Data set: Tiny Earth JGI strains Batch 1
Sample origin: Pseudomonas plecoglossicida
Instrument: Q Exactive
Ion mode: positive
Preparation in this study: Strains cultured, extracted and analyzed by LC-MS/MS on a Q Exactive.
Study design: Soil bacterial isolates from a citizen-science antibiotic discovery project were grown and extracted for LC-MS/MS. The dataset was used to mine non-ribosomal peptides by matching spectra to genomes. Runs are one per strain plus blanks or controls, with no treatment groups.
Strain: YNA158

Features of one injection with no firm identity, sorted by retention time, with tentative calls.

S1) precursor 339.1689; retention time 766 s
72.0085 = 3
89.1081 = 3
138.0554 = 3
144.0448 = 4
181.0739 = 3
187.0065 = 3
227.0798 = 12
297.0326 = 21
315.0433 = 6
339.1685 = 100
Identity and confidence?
Small ions: 138.0554 C7H8NO2+, 89.1081 C4H13N2+, 72.0085 C2H2NO2+.

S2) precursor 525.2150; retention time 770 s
70.0660 = 18 <C4H8N+>
160.0396 = 21 <C9H6NO2+>
225.0666 = 100 <C13H9N2O2+>
266.1302 = 5 <C16H16N3O+>
308.1400 = 94 <C18H18N3O2+>
334.1196 = 81 <C19H16N3O3+>
383.1150 = 63 <C22H15N4O3+>
397.1673 = 6 <C24H21N4O2+>
425.1619 = 6 <C25H21N4O3+>
467.1730 = 78 <C27H23N4O4+>
What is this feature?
Best ion formula, uncertain: C30H29N4O5+.

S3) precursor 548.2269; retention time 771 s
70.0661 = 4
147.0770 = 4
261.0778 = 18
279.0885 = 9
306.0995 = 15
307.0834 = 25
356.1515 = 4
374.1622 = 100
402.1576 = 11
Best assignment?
No confident match or formula.

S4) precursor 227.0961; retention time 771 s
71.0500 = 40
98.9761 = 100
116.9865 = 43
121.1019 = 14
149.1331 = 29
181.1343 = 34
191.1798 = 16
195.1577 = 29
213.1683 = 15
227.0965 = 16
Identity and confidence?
Small ions: 121.1019 C9H13+.

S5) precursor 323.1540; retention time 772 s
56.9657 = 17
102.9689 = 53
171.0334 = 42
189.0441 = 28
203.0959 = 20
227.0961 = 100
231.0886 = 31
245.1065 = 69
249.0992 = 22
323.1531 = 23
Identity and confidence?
Precursor loses C6H6 to 245.1065.

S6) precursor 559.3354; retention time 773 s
70.0660 = 36 <C4H8N+>
84.0451 = 31 <C4H6NO+>
86.0972 = 100 <C5H12N+>
102.0556 = 15 <C4H8NO2+>
130.0504 = 47 <C5H8NO3+>
147.0770 = 52 <C5H11N2O3+>
241.0829 = 48 <C10H13N2O5+>
256.2279 = 53 <C15H30NO2+>
258.1093 = 65 <C10H16N3O5+>
284.2224 = 31 <C16H30NO3+>
Which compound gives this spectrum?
Best ion formula, uncertain: C26H47N4O9+.

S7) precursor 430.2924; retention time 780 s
84.0451 = 6 <C4H6NO+>
86.0972 = 100 <C5H12N+>
102.0556 = 7 <C4H8NO2+>
129.0664 = 31 <C5H9N2O2+>
147.0769 = 10 <C5H11N2O3+>
256.2280 = 45 <C15H30NO2+>
284.2231 = 17 <C16H30NO3+>
Annotation?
Best ion formula, uncertain: C21H40N3O6+.

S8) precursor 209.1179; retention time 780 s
57.0707 = 26 <C4H9+>
83.0498 = 18 <C5H7O+>
98.9760 = 90
111.0446 = 29 <C6H7O2+>
116.9865 = 54
125.0603 = 18 <C7H9O2+>
153.0550 = 32 <C8H9O3+>
181.1226 = 33 <C11H17O2+>
191.1076 = 25 <C12H15O2+>
209.1178 = 100 <precursor>
Best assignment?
Ion formula C12H17O3+; adduct and structure open.

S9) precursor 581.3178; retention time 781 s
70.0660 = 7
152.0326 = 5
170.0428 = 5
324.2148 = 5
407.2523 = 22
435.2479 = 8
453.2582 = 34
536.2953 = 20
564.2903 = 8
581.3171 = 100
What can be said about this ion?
Formula candidates: C26H46N4NaO9+, score 0.12.

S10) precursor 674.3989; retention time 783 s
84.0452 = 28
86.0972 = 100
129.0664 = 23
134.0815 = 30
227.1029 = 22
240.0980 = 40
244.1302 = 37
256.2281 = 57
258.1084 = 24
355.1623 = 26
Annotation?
Small ions: 134.0815 C5H12NO3+, 129.0664 C5H9N2O2+, 86.0972 C5H12N+, 84.0452 C4H6NO+. Possible markers: 86.0972 (leucine or isoleucine immonium), 84.0452 (glutamate or glutamine fragment).

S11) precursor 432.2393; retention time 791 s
86.0972 = 100 <C5H12N+>
87.1005 = 31
119.0860 = 13 <C9H11+>
135.0808 = 4 <C9H11O+>
148.0608 = 7 <C5H10NO4+>
256.2278 = 17
257.2312 = 33
285.2259 = 7
What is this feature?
Best ion formula, uncertain: C24H34NO6+.

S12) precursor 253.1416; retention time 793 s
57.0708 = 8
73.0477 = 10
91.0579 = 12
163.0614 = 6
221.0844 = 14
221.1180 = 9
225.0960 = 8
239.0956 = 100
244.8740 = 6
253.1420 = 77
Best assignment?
Ion formula C12H22NaO4+; adduct and structure open. This ion alone may not settle the call. Some main peaks are unassigned, so the spectrum may be mixed.

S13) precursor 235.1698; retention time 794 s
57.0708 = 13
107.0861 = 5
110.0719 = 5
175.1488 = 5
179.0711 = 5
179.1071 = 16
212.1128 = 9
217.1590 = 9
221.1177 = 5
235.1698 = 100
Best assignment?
Precursor loses H2O to 217.1590, C4H8 to 179.1071, C2H4O2 to 175.1488. Small ions: 107.0861 C8H11+.

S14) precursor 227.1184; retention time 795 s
56.9657 = 8
98.9760 = 13
107.0862 = 16 <C8H11+>
116.9867 = 5
119.0862 = 5 <C9H11+>
130.0656 = 6 <C9H8N+>
135.0809 = 27 <C9H11O+>
158.9971 = 5
169.0520 = 9 <C11H7NO+•>
227.1184 = 100 <precursor>
Annotation?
Best ion formula, uncertain: C14H15N2O+.

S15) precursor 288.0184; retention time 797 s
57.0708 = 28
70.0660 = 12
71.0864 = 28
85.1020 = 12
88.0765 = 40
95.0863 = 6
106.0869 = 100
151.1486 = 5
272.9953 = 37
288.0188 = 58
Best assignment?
Small ions: 85.1020 C6H13+.

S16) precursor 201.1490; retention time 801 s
57.0708 = 70 <C4H9+>
109.1018 = 13 <C8H13+>
127.1123 = 100 <C8H15O+>
144.9979 = 32
145.0650 = 18
159.1172 = 12
169.1227 = 28 <C10H17O2+>
173.0966 = 20
187.0085 = 42
201.1494 = 20 <precursor>
What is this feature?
Ion formula C11H21O3+; adduct and structure open.

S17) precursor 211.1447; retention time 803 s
57.0708 = 6 <C4H9+>
70.0660 = 31 <C4H8N+>
86.0972 = 11 <C5H12N+>
98.0607 = 5 <C5H8NO+>
109.1017 = 4 <C8H13+>
137.0965 = 20 <C9H13O+>
138.1278 = 7 <C9H16N+>
183.1499 = 13 <C10H19N2O+>
193.1595 = 4
211.1447 = 100 <precursor>
What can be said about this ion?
Likely Cyclo(proline-leucine), CC(C)CC1NC(=O)C2CCCN2C1=O or a close isomer (C11H18N2O2, [M+H]+). Class: Carboxylic acids and derivatives.
Ranked candidates for C11H18N2O2 [M+H]+: Cyclo(proline-leucine), CC(C)CC1NC(=O)C2CCCN2C1=O: 0.78; not listed: 0.22

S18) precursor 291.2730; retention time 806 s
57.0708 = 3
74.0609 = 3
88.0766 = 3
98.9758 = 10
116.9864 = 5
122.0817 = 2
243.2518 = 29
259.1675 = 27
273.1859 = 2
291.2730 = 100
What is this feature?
Best ion formula, uncertain: C16H36NO3+. What was isolated is the M+1 isotope of that ion.

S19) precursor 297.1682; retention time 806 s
57.0708 = 3 <C4H9+>
81.0707 = 4 <C6H9+>
111.0444 = 3 <C6H7O2+>
133.0654 = 4 <C9H9O+>
139.0392 = 9 <C7H7O3+>
153.0914 = 17 <C9H13O2+>
183.0995 = 12 <C8H16NaO3+>
223.1338 = 11 <C13H19O3+>
265.1437 = 21
297.1683 = 100 <precursor>
Best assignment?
Best ion formula, uncertain: C14H26NaO5+. The call may need more than this one scan.

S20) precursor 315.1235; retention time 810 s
59.9288 = 4
86.0971 = 10
98.9759 = 14
105.0341 = 15 <C7H5O+ benzoyl>
123.9418 = 6
145.0176 = 10
149.0602 = 100 <C9H9O2+>
163.0277 = 13
163.8164 = 6
213.1799 = 6
Identity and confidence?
Likely Diethylene glycol dibenzoate, O=C(OCCOCCOC(=O)c1ccccc1)c1ccccc1 (C18H18O5, [M+H]+). Class: Benzene and substituted derivatives. A better scan would help confirm this.
Ranked candidates for C18H18O5 [M+H]+: Diethylene glycol dibenzoate, O=C(OCCOCCOC(=O)c1ccccc1)c1ccccc1: 0.81; not listed: 0.19

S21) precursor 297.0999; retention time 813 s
55.9685 = 4
58.9115 = 4
133.0651 = 53 <C9H9O+>
170.7906 = 5
185.0232 = 5
229.0023 = 7
261.1657 = 5
265.0967 = 6
283.0307 = 5
297.1004 = 100 <precursor>
What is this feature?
Best ion formula, uncertain: C18H14N2NaO+. This ion alone may not settle the call.

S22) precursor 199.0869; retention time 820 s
74.0973 = 3
118.0659 = 3 <C8H8N+>
154.0655 = 5 <C11H8N+>
156.0813 = 3 <C11H10N+>
157.0764 = 4 <C10H9N2+>
170.0797 = 7
171.0924 = 18 <C11H11N2+>
182.0605 = 7 <C12H8NO+>
182.0970 = 3
199.0875 = 100 <precursor>
Identity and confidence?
Ion C12H11N2O+, likely [M+H]+ of C12H10N2O; structure open.
Ranked candidates for C12H10N2O [M+H]+: O=C1CCC(c2c[nH]c3ccccc23)=N1 (in silico): 0.09; 4-(1H-indol-3-yl)-1,3-dihydropyrrol-2-one, O=C1CC(c2c[nH]c3ccccc23)=CN1: 0.07; not listed: 0.84

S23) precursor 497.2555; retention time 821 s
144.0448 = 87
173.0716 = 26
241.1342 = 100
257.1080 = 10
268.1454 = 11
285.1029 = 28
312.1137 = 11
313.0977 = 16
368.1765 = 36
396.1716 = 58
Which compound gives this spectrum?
Unassigned.

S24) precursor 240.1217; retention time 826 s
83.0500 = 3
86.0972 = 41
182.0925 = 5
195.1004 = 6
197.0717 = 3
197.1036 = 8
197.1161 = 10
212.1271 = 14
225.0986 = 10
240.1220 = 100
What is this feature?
Ion formula C15H15N2O+; adduct and structure open. What was isolated is the M+1 isotope of that ion.

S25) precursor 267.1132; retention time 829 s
69.0706 = 2 <C5H9+>
83.8801 = 2
144.0447 = 12 <C9H6NO+>
211.0513 = 8 <C12H7N2O2+>
211.1232 = 3 <C14H15N2+>
224.0582 = 3 <C13H8N2O2+•>
225.0668 = 2 <C13H9N2O2+>
239.1185 = 8 <C15H15N2O+>
253.1296 = 2
267.1135 = 100 <precursor>
Best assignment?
Best ion formula, uncertain: C16H15N2O2+.

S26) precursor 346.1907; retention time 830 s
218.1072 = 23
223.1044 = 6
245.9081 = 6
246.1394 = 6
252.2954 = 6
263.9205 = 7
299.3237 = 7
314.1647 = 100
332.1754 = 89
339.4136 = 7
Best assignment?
Precursor loses CH4O to 314.1647.

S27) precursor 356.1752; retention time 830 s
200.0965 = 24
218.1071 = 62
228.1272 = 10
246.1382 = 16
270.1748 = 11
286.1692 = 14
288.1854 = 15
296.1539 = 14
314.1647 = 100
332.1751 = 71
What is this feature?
Precursor loses C2H2O to 314.1647, C2H4O2 to 296.1539, C3H2O3 to 270.1748.

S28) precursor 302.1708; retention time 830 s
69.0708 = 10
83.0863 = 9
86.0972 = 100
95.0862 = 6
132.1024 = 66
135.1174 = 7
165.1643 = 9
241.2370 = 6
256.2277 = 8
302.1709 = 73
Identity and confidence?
Small ions: 135.1174 C10H15+, 132.1024 C6H14NO2+, 95.0862 C7H11+, 86.0972 C5H12N+, 83.0863 C6H11+. Possible markers: 86.0972 (leucine or isoleucine immonium).

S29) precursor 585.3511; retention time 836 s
84.0452 = 43 <C4H6NO+>
86.0972 = 100 <C5H12N+>
130.0503 = 47 <C5H8NO3+>
147.0768 = 69 <C5H11N2O3+>
240.0985 = 16 <C10H14N3O4+>
241.0823 = 53 <C10H13N2O5+>
258.1090 = 74 <C10H16N3O5+>
276.1196 = 24 <C10H18N3O6+>
282.2435 = 65 <C17H32NO2+>
310.2382 = 36 <C18H32NO3+>
Best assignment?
Best ion formula, uncertain: C28H49N4O9+.

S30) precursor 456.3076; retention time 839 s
69.0456 = 5 <C3H5N2+>
84.0452 = 7 <C4H6NO+>
86.0971 = 100 <C5H12N+>
102.0555 = 6 <C4H8NO2+>
129.0663 = 34 <C5H9N2O2+>
147.0768 = 8 <C5H11N2O3+>
264.2328 = 3
282.2434 = 39 <C17H32NO2+>
310.2385 = 17 <C18H32NO3+>
What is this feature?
Best ion formula, uncertain: C23H42N3O6+.
